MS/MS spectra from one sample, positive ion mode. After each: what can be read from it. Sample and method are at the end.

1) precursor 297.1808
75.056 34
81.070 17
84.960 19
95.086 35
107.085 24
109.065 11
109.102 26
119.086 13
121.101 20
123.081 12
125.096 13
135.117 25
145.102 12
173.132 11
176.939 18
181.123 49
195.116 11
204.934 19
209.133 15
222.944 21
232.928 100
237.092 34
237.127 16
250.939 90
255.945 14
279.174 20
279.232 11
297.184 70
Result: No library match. No confident formula. Low-mass fragments fit 135.117 C10H15+, 109.102 C8H13+, 107.085 C8H11+, 95.086 C7H11+, 75.056 C2H7N2O+. Retention time: 9.6 min.

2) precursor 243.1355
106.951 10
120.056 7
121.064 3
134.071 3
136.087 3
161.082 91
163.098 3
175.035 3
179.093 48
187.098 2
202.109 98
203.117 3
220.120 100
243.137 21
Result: Ion formula C12H15N6+; adduct and structure open. Another ion of the same compound would help confirm this. (p = 0.97). Retention time: 12.9 min.

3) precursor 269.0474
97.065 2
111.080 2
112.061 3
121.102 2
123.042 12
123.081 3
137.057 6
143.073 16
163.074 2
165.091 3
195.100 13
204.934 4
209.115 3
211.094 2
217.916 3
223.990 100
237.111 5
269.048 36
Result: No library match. Ranked ion formulas (unconfirmed): C15H10ClN2O+ 0.10. Neutral losses: C2H7N to 223.990. Retention time: 5.3 min.

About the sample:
Source given for the study: environmental samples
Mass spectrometer: Q Exactive
Study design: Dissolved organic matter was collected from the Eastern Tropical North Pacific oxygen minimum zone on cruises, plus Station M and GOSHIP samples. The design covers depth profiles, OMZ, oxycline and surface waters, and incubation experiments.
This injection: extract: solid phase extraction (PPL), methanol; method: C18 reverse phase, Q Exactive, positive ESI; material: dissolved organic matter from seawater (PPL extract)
Study: Lab ETNP 2017 and 2018
MassIVE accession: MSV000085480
